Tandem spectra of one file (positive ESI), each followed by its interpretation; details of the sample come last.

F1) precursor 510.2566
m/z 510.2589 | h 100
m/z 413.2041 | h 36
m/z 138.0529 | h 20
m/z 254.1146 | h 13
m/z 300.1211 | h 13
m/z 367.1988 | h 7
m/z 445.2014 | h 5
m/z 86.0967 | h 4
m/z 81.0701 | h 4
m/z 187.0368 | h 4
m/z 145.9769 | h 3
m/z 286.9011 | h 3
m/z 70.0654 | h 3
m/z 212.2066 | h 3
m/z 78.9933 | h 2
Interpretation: Main product ions: 413.2041 C21H30N2NaO5+, 138.0529 C5H9NNaO2+. Ion C26H37N3NaO6+, likely [M+Na]+ of C26H37N3O6; structure open. It comes off at 5.1 min.

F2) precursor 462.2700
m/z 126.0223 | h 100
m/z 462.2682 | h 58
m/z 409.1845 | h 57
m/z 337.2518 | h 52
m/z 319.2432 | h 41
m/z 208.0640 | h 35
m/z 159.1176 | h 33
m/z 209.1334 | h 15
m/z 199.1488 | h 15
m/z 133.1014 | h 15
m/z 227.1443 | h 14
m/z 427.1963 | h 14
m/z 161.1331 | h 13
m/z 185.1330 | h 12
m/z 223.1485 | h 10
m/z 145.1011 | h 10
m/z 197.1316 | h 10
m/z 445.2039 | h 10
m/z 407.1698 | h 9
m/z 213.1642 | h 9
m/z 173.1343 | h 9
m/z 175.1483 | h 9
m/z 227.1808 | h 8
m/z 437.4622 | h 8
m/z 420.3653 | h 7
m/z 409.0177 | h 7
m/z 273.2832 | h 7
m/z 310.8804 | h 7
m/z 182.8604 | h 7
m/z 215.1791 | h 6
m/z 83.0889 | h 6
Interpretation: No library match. No confident formula. By mass alone: 161.1331 C12H17+, 159.1176 C12H15+, 133.1014 C10H13+. It comes off at 5.1 min.

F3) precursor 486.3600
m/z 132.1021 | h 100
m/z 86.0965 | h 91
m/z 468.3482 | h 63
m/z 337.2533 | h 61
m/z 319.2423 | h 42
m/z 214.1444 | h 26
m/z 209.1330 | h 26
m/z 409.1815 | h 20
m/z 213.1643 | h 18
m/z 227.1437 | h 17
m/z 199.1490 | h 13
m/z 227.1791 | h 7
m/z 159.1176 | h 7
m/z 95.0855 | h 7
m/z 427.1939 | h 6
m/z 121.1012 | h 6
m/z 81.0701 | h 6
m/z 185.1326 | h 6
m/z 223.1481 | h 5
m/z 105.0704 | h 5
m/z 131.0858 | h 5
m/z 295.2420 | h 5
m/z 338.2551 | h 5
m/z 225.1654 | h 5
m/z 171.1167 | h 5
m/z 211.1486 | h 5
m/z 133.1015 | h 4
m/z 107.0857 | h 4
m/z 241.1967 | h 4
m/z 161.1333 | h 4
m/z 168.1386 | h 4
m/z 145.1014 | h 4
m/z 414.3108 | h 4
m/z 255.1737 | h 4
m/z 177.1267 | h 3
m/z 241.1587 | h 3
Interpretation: Assigned ions: 468.3482 C30H46NO3+, 337.2533 C24H33O+, 214.1444 C11H20NO3+, 209.1330 C16H17+, 132.1021 C6H14NO2+, 86.0965 C5H12N+. Likely Leucocholic acid, CC(C)CC(NC(=O)CCC(C)C1CCC2C3C(O)CC4CC(O)CCC4(C)C3CC(O)C12C)C(=O)O or a close isomer (C30H51NO6, [M+H-2H2O]+). Likely class: Steroids and steroid derivatives. It comes off at 5.2 min.
Chance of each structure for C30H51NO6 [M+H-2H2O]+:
- Leucocholic acid, CC(C)CC(NC(=O)CCC(C)C1CCC2C3C(O)CC4CC(O)CCC4(C)C3CC(O)C12C)C(=O)O 0.47
- Ile-CA, CCC(C)C(NC(=O)CCC(C)C1CCC2C3C(O)CC4CC(O)CCC4(C)C3CC(O)C12C)C(=O)O 0.21
- not listed 0.32

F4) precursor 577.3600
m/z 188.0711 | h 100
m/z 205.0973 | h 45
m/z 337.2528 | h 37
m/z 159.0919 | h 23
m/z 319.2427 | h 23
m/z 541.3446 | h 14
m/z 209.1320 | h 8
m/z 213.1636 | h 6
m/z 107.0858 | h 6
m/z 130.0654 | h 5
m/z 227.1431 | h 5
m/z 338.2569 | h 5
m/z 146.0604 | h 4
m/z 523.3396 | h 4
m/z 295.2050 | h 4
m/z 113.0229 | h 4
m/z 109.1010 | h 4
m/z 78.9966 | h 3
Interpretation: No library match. Formula candidates: C30H49N4O7+ 0.61. Top candidate: [M+H]+ of C30H48N4O7. Assuming C30H49N4O7+: peaks explained: 337.2528 C24H33O+, 319.2427 C24H31+, 209.1320 C16H17+, 205.0973 C11H13N2O2+, 188.0711 C11H10NO2+, 159.0919 C10H11N2+. It comes off at 5.2 min.

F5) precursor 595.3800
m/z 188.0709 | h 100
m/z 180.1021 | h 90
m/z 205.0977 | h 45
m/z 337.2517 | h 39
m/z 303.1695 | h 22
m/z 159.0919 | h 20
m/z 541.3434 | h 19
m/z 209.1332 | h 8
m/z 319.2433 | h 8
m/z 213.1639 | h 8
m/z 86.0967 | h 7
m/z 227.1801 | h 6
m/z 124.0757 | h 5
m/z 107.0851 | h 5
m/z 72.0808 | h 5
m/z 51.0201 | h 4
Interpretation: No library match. No confident formula. By mass alone: 159.0919 C10H11N2+, 124.0757 C7H10NO+, 86.0967 C5H12N+. Possible markers: 159.0919 (tryptophan immonium). It comes off at 5.2 min.

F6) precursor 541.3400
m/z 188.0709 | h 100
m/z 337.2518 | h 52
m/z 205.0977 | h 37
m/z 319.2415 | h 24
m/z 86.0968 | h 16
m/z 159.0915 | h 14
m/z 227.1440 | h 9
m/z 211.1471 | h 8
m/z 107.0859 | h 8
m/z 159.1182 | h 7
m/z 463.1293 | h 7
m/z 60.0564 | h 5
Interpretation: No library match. No confident formula. By mass alone: 159.0915 C10H11N2+, 107.0859 C8H11+, 86.0968 C5H12N+. Possible markers: 86.0968 (leucine or isoleucine immonium). It comes off at 5.2 min.

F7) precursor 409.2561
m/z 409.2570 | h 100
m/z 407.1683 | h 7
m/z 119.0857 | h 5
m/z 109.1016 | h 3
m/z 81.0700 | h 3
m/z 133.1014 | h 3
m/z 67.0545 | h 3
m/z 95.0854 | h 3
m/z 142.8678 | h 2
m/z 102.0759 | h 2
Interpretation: Tentative composition C21H38NaO6+. Another ion of the same compound would help confirm this. It comes off at 5.2 min.

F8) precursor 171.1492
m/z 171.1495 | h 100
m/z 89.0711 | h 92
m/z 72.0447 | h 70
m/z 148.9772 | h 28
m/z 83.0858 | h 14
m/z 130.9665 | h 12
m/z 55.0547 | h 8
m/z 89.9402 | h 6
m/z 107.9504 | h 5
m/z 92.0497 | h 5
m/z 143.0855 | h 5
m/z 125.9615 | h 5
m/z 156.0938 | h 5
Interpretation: Fragment formulas: 89.0711 C3H9N2O+, 83.0858 C6H11+, 72.0447 C3H6NO+. Ion C9H19N2O+, likely [M+H]+ of C9H18N2O; structure open. It comes off at 5.2 min.
Chance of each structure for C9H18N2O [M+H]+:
- 3-Cyclohexyl-1,1-dimethylurea, CN(C)C(=O)NC1CCCCC1 0.28
- not listed 0.72

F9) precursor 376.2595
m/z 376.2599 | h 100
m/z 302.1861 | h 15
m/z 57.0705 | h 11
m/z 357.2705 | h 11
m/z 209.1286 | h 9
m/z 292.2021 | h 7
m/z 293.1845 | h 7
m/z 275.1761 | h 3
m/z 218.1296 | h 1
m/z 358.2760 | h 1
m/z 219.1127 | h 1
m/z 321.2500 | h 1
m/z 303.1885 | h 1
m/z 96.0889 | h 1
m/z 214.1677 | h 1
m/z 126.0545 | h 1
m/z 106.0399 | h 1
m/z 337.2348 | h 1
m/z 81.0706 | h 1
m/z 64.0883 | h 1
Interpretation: Fragments: 302.1861 C17H24N3O2+, 57.0705 C4H9+. Tentatively CC(C)(C)C(=O)Nc1cc(NC(=O)C(C)(C)C)cc(NC(=O)C(C)(C)C)c1 (C21H33N3O3, [M+H]+). It comes off at 5.2 min.
Chance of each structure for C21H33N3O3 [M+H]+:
- CC(C)(C)C(=O)Nc1cc(NC(=O)C(C)(C)C)cc(NC(=O)C(C)(C)C)c1 0.65
- not listed 0.35

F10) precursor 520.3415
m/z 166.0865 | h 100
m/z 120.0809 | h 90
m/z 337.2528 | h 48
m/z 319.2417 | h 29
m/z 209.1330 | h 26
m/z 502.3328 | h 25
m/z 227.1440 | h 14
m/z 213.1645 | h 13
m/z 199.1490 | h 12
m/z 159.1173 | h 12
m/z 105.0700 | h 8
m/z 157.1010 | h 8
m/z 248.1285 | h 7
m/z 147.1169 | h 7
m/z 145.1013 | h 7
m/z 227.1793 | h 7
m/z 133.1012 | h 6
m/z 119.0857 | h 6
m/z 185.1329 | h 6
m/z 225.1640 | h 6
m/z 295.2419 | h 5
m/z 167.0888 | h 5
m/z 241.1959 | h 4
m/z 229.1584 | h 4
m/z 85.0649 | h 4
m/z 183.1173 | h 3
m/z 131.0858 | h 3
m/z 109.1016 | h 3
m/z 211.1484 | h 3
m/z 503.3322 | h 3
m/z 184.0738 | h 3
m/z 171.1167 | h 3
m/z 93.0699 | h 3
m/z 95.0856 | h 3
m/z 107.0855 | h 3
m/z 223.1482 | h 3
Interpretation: Fragments: 502.3328 C33H44NO3+, 337.2528 C24H33O+, 319.2417 C24H31+, 209.1330 C16H17+, 166.0865 C9H12NO2+, 120.0809 C8H10N+. [M+H-2H2O]+ of C33H49NO6, probably Phe-CA, CC(CCC(=O)NC(Cc1ccccc1)C(=O)O)C1CCC2C3C(O)CC4CC(O)CCC4(C)C3CC(O)C12C. Likely class: Steroids and steroid derivatives. It comes off at 5.2 min.
Chance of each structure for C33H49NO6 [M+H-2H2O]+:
- Phe-CA, CC(CCC(=O)NC(Cc1ccccc1)C(=O)O)C1CCC2C3C(O)CC4CC(O)CCC4(C)C3CC(O)C12C 0.86
- not listed 0.14

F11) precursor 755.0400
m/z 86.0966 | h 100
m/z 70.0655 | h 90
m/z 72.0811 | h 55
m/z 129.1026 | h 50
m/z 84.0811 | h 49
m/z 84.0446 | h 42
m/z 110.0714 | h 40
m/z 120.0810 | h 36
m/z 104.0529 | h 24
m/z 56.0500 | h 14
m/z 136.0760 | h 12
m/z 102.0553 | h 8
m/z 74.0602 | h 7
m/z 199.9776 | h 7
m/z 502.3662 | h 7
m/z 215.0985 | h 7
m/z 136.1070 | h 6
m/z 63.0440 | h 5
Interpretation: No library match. No confident formula. By mass alone: 86.0966 C5H12N+, 72.0811 C4H10N+, 70.0655 C4H8N+. Possible markers: 86.0966 (leucine or isoleucine immonium), 70.0655 (proline immonium). It comes off at 5.2 min.

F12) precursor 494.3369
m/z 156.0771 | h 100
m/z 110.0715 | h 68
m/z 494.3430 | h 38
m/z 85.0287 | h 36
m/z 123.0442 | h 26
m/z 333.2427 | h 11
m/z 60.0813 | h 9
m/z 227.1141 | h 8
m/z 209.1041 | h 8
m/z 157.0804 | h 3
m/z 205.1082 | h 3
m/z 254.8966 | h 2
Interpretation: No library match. No confident formula. By mass alone: 156.0771 C6H10N3O2+, 110.0715 C5H8N3+, 85.0287 C4H5O2+. Possible markers: 110.0715 (histidine immonium), 85.0287 (the acylcarnitine marker). It comes off at 5.2 min.

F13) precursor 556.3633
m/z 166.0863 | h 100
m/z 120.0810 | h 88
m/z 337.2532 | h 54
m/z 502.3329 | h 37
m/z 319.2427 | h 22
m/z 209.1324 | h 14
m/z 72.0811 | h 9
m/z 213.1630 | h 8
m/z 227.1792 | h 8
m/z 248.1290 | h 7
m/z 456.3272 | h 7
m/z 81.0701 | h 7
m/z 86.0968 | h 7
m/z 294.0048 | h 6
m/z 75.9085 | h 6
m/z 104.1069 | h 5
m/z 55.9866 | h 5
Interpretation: Main product ions: 502.3329 C33H44NO3+, 337.2532 C24H33O+, 166.0863 C9H12NO2+, 120.0810 C8H10N+. Tentatively Phe-CA, CC(CCC(=O)NC(Cc1ccccc1)C(=O)O)C1CCC2C3C(O)CC4CC(O)CCC4(C)C3CC(O)C12C (C33H49NO6, [M+H]+). Likely class: Steroids and steroid derivatives. It comes off at 5.3 min.
Chance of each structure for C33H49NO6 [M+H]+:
- Phe-CA, CC(CCC(=O)NC(Cc1ccccc1)C(=O)O)C1CCC2C3C(O)CC4CC(O)CCC4(C)C3CC(O)C12C 0.53
- not listed 0.47

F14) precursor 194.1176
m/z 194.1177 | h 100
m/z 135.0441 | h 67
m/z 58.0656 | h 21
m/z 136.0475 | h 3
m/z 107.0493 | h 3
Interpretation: Fragment formulas: 135.0441 C8H7O2+, 107.0493 C7H7O+, 58.0656 C3H8N+. Tentatively (4-carboxyphenyl)methyl-trimethylazanium, C[N+](C)(C)Cc1ccc(C(=O)O)cc1 (C11H16NO2, [M]+). It comes off at 5.3 min.
Chance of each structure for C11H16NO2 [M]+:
- (4-carboxyphenyl)methyl-trimethylazanium, C[N+](C)(C)Cc1ccc(C(=O)O)cc1 0.58
- (3-carboxyphenyl)methyl-trimethylazanium, C[N+](C)(C)Cc1cccc(C(=O)O)c1 0.06
- not listed 0.36

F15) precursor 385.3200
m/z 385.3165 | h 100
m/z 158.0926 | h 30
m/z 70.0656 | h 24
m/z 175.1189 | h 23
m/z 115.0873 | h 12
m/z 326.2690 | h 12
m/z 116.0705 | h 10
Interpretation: Assigned ions: 158.0926 C6H12N3O2+, 70.0656 C4H8N+. Tentatively C14:0 N-Acyl Arginine, CCCCCCCCCCCCCC(=O)NC(CCCN=C(N)N)C(=O)O or a related isomer (C20H40N4O3, [M+H]+). It comes off at 5.4 min.

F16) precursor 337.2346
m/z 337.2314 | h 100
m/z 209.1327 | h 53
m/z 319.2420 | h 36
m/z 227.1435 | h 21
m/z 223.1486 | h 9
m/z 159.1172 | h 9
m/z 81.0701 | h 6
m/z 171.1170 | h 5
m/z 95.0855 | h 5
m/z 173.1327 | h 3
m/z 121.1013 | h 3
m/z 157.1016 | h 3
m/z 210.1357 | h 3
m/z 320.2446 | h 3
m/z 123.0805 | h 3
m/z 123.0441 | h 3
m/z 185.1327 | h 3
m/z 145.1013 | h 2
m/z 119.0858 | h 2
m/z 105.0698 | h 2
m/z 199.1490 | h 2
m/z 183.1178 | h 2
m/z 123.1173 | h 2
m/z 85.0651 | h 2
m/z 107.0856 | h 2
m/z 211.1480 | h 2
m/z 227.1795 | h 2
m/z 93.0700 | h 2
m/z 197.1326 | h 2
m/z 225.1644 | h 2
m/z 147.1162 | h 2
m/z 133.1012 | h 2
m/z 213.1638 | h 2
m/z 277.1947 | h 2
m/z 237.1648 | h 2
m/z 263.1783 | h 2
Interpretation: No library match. No confident formula. By mass alone: 121.1013 C9H13+, 95.0855 C7H11+, 81.0701 C6H9+. It comes off at 5.5 min.

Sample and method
Source: Mus musculus
MS platform: Q Exactive
Material: jejunum
Method: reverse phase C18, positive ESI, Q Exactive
Extract: methanol-water (1:1)
Dataset: ABX 3D Mouse Plates 1-16
